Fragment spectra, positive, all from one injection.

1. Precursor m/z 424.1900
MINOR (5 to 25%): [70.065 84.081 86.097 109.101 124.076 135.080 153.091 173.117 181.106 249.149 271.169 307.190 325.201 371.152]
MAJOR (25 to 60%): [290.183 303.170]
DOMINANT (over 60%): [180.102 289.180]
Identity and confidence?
By mass alone: 109.101 C8H13+, 86.097 C5H12N+, 84.081 C5H10N+, 70.065 C4H8N+. Commonly read as 86.097 (leucine or isoleucine immonium), 84.081 (lysine or pipecolate immonium), 70.065 (proline immonium), though other structures fit. Tentative formulas, best first: C20H30N3O5S+ (100% of fragment height). Observed at 2.8 min.

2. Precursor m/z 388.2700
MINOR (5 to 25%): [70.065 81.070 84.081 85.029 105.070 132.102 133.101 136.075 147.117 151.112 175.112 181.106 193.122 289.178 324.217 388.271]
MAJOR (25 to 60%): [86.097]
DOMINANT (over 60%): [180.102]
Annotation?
Tentative formulas, best first: C20H38NO6+ (100% of fragment height). Top candidate: [M+H]+ of C20H37NO6. Under C20H38NO6+: peaks explained: 324.217 C18H30NO4+, 289.178 C18H25O3+, 193.122 C12H17O2+, 180.102 C10H14NO2+, 175.112 C12H15O+, 151.112 C10H15O+, 147.117 C11H15+, 136.075 C8H10NO+, 132.102 C6H14NO2+, 105.070 C8H9+, 86.097 C5H12N+, 85.029 C4H5O2+, 84.081 C5H10N+, 81.070 C6H9+, 70.065 C4H8N+. Observed at 2.8 min.

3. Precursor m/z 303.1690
TRACE (up to 5%): [70.065 79.054 81.070 85.040 [C3H5N2O+] 95.086 96.081 107.086 120.081 121.101 138.092 191.107]
MINOR (5 to 25%): [84.081 [C5H10N+] 124.076 [C7H10NO+] 158.060 [C10H8NO+] 181.106 257.165 [C16H21N2O+] 303.168 [C17H23N2O3+ (precursor)]]
DOMINANT (over 60%): [180.102 [C10H14NO2+]]
What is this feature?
Tentative composition C17H23N2O3+. (p = 0.53). Observed at 2.7 min.

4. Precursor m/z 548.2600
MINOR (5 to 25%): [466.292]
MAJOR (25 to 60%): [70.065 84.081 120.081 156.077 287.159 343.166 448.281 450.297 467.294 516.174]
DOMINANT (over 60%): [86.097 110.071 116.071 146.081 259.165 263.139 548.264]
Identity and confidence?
By mass alone: 146.081 C6H12NO3+, 120.081 C8H10N+, 116.071 C5H10NO2+, 86.097 C5H12N+, 84.081 C5H10N+, 70.065 C4H8N+. Commonly read as 120.081 (phenylalanine immonium), 84.081 (lysine or pipecolate immonium), 70.065 (proline immonium), though other structures fit. Observed at 2.8 min.

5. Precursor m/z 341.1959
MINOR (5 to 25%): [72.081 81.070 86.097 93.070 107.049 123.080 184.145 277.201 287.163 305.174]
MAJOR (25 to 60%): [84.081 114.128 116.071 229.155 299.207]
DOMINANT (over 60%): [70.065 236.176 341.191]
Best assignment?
Losses from the precursor: 2 H2O to 305.174, 3 H2O to 287.163. By mass alone: 116.071 C5H10NO2+, 114.128 C7H16N+, 93.070 C7H9+, 86.097 C5H12N+, 84.081 C5H10N+, 81.070 C6H9+, 72.081 C4H10N+, 70.065 C4H8N+. Commonly read as 86.097 (leucine or isoleucine immonium), 84.081 (lysine or pipecolate immonium), 70.065 (proline immonium), though other structures fit. Tentative formulas, best first: C19H25N4O2+ (85% of fragment height). Observed at 2.8 min.

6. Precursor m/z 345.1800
MINOR (5 to 25%): [67.055 [C5H7+] 69.070 [C5H9+] 81.070 [C6H9+] 86.097 [C5H12N+] 95.086 [C7H11+] 99.080 [C6H11O+] 109.101 [C8H13+] 119.086 [C9H11+] 126.022 144.081 [C10H10N+] 161.132 [C12H17+] 180.081 [C13H10N+] 272.164 [C17H22NO2+] 291.195 310.142 [C19H20NO3+] 329.157 345.181 [C19H25N2O4+ (precursor)]]
DOMINANT (over 60%): [328.153 [C19H22NO4+]]
What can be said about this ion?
Tentative composition C19H25N2O4+. This spectrum alone may not be enough to confirm it. (p = 0.71). Observed at 2.8 min.

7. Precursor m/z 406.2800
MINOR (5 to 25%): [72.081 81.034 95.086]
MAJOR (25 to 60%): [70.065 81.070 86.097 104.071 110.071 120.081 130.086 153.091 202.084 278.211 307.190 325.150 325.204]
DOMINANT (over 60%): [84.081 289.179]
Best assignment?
By mass alone: 120.081 C8H10N+, 104.071 C4H10NO2+, 95.086 C7H11+, 86.097 C5H12N+, 84.081 C5H10N+, 81.070 C6H9+, 72.081 C4H10N+, 70.065 C4H8N+. Commonly read as 120.081 (phenylalanine immonium), 86.097 (leucine or isoleucine immonium), 84.081 (lysine or pipecolate immonium), though other structures fit. Tentative formulas, best first: C20H40NO7+ (86% of fragment height). Observed at 2.7 min.

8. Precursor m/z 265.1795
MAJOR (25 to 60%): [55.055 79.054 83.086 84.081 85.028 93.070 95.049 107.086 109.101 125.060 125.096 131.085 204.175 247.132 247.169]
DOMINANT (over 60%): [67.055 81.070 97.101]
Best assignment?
Losses from the precursor: H2O to 247.169. By mass alone: 131.085 C10H11+, 109.101 C8H13+, 107.086 C8H11+, 97.101 C7H13+, 93.070 C7H9+, 85.028 C4H5O2+, 84.081 C5H10N+, 83.086 C6H11+, 81.070 C6H9+, 79.054 C6H7+, 67.055 C5H7+, 55.055 C4H7+. Commonly read as 84.081 (lysine or pipecolate immonium), though other structures fit. Observed at 2.8 min.

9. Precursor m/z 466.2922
MINOR (5 to 25%): [72.081 [C4H10N+] 107.085 [C8H11+] 120.081 [C8H10N+] 126.021 235.145 [C13H19N2O2+] 253.155 [C13H21N2O3+] 261.123 [C14H17N2O3+] 279.134 [C14H19N2O4+] 448.282 [C24H38N3O5+]]
MAJOR (25 to 60%): [70.066 [C4H8N+] 84.081 [C5H10N+] 86.097 [C5H12N+] 192.102 [C11H14NO2+]]
DOMINANT (over 60%): [110.071 [C5H8N3+] 148.112 [C10H14N+] 156.077 [C6H10N3O2+] 297.144 [C14H21N2O5+] 466.294 [C24H40N3O6+ (precursor)]]
What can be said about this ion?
Tentative composition C24H40N3O6+. A better scan would help confirm this. (p = 0.72). Observed at 2.8 min.

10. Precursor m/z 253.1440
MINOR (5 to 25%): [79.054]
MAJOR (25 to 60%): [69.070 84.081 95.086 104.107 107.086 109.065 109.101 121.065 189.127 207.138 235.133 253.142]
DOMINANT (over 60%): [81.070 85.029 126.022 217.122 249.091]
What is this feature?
Losses from the precursor: H2O to 235.133, 2 H2O to 217.122, CH2O2 + H2O to 189.127, C6H10O4 to 107.086. By mass alone: 109.101 C8H13+, 107.086 C8H11+, 104.107 C5H14NO+, 95.086 C7H11+, 85.029 C4H5O2+, 84.081 C5H10N+, 81.070 C6H9+, 79.054 C6H7+, 69.070 C5H9+. Commonly read as 104.107 (choline), 84.081 (lysine or pipecolate immonium), though other structures fit. Observed at 2.8 min.

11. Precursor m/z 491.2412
MINOR (5 to 25%): [60.081 [C3H10N+] 70.065 [C4H8N+] 76.022 [C2H6NS+] 84.081 [C5H10N+] 86.097 [C5H12N+] 118.032 [C4H8NOS+] 130.050 [C5H8NO3+] 130.086 [C6H12NO2+] 144.102 [C7H14NO2+] 145.061 [C5H9N2O3+] 164.038 [C5H10NO3S+] 190.089 [C8H16NO2S+] 269.138]
MAJOR (25 to 60%): [85.029 [C4H5O2+] 111.044 [C6H7O2+] 122.027 [C3H8NO2S+] 167.107 [C10H15O2+]]
DOMINANT (over 60%): [491.242 [C22H39N2O8S+ (precursor)]]
Which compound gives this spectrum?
Tentative composition C22H39N2O8S+. (p = 0.58). Observed at 2.7 min.

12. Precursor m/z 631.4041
MINOR (5 to 25%): [84.081 [C5H10N+] 104.053 116.070 [C5H10NO2+] 120.081 [C8H10N+] 159.113 [C7H15N2O2+] 171.077 [C7H11N2O3+] 189.087 217.137 231.170 [C11H23N2O3+] 383.228 401.240 [C18H33N4O6+] 482.296 [C23H40N5O6+]]
MAJOR (25 to 60%): [70.065 [C4H8N+] 213.160 [C11H21N2O2+] 270.145 [C12H20N3O4+]]
DOMINANT (over 60%): [72.081 [C4H10N+] 86.097 [C5H12N+] 185.165 [C10H21N2O+]]
Annotation?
[M+H]+ of C29H54N6O9; a weak lead is CC(C)CC(N)C(=O)NC(C(=O)NC(C(=O)NC(C(=O)NC(CO)C(=O)NC(CC(C)C)C(=O)O)C(C)C)C(C)O)C(C)C or something close to it. (p = 0.51). Observed at 2.7 min.

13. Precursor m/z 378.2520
MAJOR (25 to 60%): [69.070 [C5H9+] 86.097 93.070 [C7H9+] 95.049 [C6H7O+] 97.065 [C6H9O+] 109.101 [C8H13+] 123.081 [C8H11O+] 125.096 [C8H13O+] 135.080 [C9H11O+] 153.091 [C9H13O2+] 307.190 [C18H27O4+]]
DOMINANT (over 60%): [67.055 [C5H7+] 81.070 [C6H9+] 84.081 95.086 [C7H11+] 107.085 [C8H11+] 109.065 [C7H9O+] 289.179 [C18H25O3+]]
Which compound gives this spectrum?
Tentative composition C18H36NO7+. (p = 0.50). Observed at 2.8 min.

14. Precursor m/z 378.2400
MINOR (5 to 25%): [67.055 [C5H7+] 70.065 [C4H8N+] 81.070 [C6H9+] 84.081 [C5H10N+] 95.086 [C7H11+] 107.086 [C8H11+] 109.101 [C8H13+] 120.081 [C8H10N+] 124.076 [C7H10NO+] 166.086 [C9H12NO2+] 186.169 279.170 [C15H23N2O3+] 289.179 [C18H25O3+] 378.237 [C20H32N3O4+ (precursor)]]
MAJOR (25 to 60%): [213.160 [C11H21N2O2+]]
DOMINANT (over 60%): [72.081 [C4H10N+] 86.097 [C5H12N+] 185.165 [C10H21N2O+]]
Annotation?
[M+H]+ of C20H31N3O4; a weak lead is Val-Ile-Phe, CCC(C)C(NC(=O)C(N)C(C)C)C(=O)NC(Cc1ccccc1)C(=O)O or something close to it. Class: Polypeptides. (p = 0.52). Observed at 2.7 min.

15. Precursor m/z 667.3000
MINOR (5 to 25%): [110.071 [C5H8N3+] 369.143 478.198 510.224]
MAJOR (25 to 60%): [72.081 [C4H10N+] 84.081 [C5H10N+] 116.071 [C5H10NO2+] 120.081 [C8H10N+] 136.076 [C8H10NO+] 140.070 [C7H10NO2+] 166.087 [C9H12NO2+] 311.138 [C18H19N2O3+] 338.124 [C16H20NO7+] 339.134 [C19H19N2O4+] 452.219]
DOMINANT (over 60%): [70.065 [C4H8N+] 86.097 [C5H12N+] 337.117 [C19H17N2O4+]]
Annotation?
Tentative composition C34H43N4O10+. A better scan would help confirm this. (p = 0.54). Observed at 2.8 min.

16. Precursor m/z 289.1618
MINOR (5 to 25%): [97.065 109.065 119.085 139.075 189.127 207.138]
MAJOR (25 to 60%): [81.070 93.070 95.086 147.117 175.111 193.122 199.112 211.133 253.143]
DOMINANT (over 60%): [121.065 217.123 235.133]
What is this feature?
By mass alone: 147.117 C11H15+, 119.085 C9H11+, 95.086 C7H11+, 93.070 C7H9+, 81.070 C6H9+. Observed at 2.8 min.

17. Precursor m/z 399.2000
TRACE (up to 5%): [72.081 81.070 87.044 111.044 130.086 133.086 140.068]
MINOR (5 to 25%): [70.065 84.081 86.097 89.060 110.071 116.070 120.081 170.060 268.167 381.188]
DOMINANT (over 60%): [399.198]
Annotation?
Losses from the precursor: H2O to 381.188. By mass alone: 120.081 C8H10N+, 116.070 C5H10NO2+, 89.060 C4H9O2+, 87.044 C4H7O2+, 86.097 C5H12N+, 84.081 C5H10N+, 81.070 C6H9+, 72.081 C4H10N+, 70.065 C4H8N+. Commonly read as 120.081 (phenylalanine immonium), 89.060 (polyethylene glycol unit), 86.097 (leucine or isoleucine immonium), though other structures fit. Tentative formulas, best first: C19H28N4NaO4+ (100% of fragment height). Observed at 2.7 min.

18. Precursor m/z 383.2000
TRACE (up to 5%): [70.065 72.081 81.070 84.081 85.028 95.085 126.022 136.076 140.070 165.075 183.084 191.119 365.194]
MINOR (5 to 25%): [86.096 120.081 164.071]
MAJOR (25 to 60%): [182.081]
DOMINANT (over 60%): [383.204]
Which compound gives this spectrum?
By mass alone: 120.081 C8H10N+, 95.085 C7H11+, 86.096 C5H12N+, 85.028 C4H5O2+, 84.081 C5H10N+, 81.070 C6H9+, 72.081 C4H10N+, 70.065 C4H8N+. Commonly read as 120.081 (phenylalanine immonium), 86.096 (leucine or isoleucine immonium), 84.081 (lysine or pipecolate immonium), though other structures fit. Tentative formulas, best first: C19H31N2O4S+ (91% of fragment height). Observed at 2.7 min.

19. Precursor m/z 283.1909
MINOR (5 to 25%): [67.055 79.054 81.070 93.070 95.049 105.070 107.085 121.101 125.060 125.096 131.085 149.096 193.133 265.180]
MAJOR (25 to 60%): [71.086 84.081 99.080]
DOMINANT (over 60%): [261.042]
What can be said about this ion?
Losses from the precursor: H2O to 265.180. By mass alone: 107.085 C8H11+, 105.070 C8H9+, 93.070 C7H9+, 84.081 C5H10N+, 81.070 C6H9+, 79.054 C6H7+, 71.086 C5H11+, 67.055 C5H7+. Commonly read as 84.081 (lysine or pipecolate immonium), though other structures fit. Observed at 2.8 min.

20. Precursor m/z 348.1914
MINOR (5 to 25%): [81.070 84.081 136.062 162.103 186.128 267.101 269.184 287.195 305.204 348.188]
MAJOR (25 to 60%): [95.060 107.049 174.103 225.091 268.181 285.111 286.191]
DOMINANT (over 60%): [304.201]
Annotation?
Losses from the precursor: CO2 to 304.201. Tentative formulas, best first: C18H26N3O4+ (87% of fragment height). Top candidate: [M+H]+ of C18H25N3O4. Under C18H26N3O4+: fragment formulas: 304.201 C17H26N3O2+, 286.191 C17H24N3O+, 268.181 C17H22N3+, 225.091 C15H13O2+, 186.128 C13H16N+, 174.103 C10H12N3+, 162.103 C9H12N3+, 107.049 C7H7O+, 95.060 C5H7N2+, 84.081 C5H10N+, 81.070 C6H9+. Observed at 2.8 min.

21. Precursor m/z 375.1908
MINOR (5 to 25%): [69.070 [C5H9+] 71.086 [C5H11+] 99.080 [C6H11O+] 137.096 [C9H13O+]]
MAJOR (25 to 60%): [70.065 [C4H8N+] 81.070 [C6H9+] 84.081 [C5H10N+] 85.029 [C4H5O2+] 86.097 [C5H12N+] 93.070 [C7H9+] 95.086 [C7H11+] 126.022 158.060 [C10H8NO+] 170.060 [C11H8NO+] 293.210 329.186 [C19H25N2O3+]]
DOMINANT (over 60%): [151.112 [C10H15O+] 375.190 [C20H27N2O5+ (precursor)]]
Annotation?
Tentative composition C20H27N2O5+. A better scan would help confirm this. (p = 0.76). Observed at 2.7 min.

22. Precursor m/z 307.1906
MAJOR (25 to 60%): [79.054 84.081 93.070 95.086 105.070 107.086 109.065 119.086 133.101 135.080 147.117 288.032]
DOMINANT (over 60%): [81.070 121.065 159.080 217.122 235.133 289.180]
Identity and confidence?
Losses from the precursor: H2O to 289.180. By mass alone: 147.117 C11H15+, 119.086 C9H11+, 107.086 C8H11+, 105.070 C8H9+, 95.086 C7H11+, 93.070 C7H9+, 84.081 C5H10N+, 81.070 C6H9+, 79.054 C6H7+. Commonly read as 84.081 (lysine or pipecolate immonium), though other structures fit. Observed at 2.7 min.

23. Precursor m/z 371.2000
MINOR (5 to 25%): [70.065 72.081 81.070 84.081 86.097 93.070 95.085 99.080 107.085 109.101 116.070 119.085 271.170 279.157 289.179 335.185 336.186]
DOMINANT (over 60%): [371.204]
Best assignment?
By mass alone: 119.085 C9H11+, 116.070 C5H10NO2+, 109.101 C8H13+, 107.085 C8H11+, 95.085 C7H11+, 93.070 C7H9+, 86.097 C5H12N+, 84.081 C5H10N+, 81.070 C6H9+, 72.081 C4H10N+, 70.065 C4H8N+. Commonly read as 86.097 (leucine or isoleucine immonium), 84.081 (lysine or pipecolate immonium), 70.065 (proline immonium), though other structures fit. Observed at 2.8 min.

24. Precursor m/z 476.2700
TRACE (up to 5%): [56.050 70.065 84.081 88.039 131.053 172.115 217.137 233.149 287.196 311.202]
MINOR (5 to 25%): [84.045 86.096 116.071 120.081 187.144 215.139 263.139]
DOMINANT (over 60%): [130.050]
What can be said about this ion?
By mass alone: 130.050 C5H8NO3+, 120.081 C8H10N+, 116.071 C5H10NO2+, 86.096 C5H12N+, 84.045 C4H6NO+. Commonly read as 84.045 (glutamate or glutamine fragment), though other structures fit. Observed at 2.7 min.

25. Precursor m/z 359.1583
MINOR (5 to 25%): [60.045 [C2H6NO+] 72.081 [C4H10N+] 81.070 [C6H9+] 84.081 [C5H10N+] 85.028 [C4H5O2+] 93.070 [C7H9+] 95.086 [C7H11+] 109.101 [C8H13+] 116.071 [C5H10NO2+] 119.086 [C9H11+] 123.044 [C7H7O2+] 133.101 172.133 [C9H18NO2+] 206.043 [C8H9NNaO4+]]
MAJOR (25 to 60%): [70.065 [C4H8N+] 86.097 [C5H12N+] 204.063 [C9H11NNaO3+]]
DOMINANT (over 60%): [359.158 [C17H24N2NaO5+ (precursor)]]
Identity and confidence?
Likely formula C17H24N2O5 ([M+Na]+, ion C17H24N2NaO5+). A better scan would help confirm this. (p = 0.72). Observed at 2.7 min.

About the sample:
Species: Mus musculus
Acquired on: Q Exactive
Preparation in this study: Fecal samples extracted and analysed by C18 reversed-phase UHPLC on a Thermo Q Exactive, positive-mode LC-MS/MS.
Sample: treatment: control (no sleep disruption); method: C18 RP UHPLC, Q Exactive, positive mode; latitude and longitude as deposited: 42.06 N, 87.67 W; strain: C57BL/6N; material: feces; medium: regular chow diet; time: before sleep disruption
Project: ONR MouseStudy
Tags: Sleep Disruption
Accession: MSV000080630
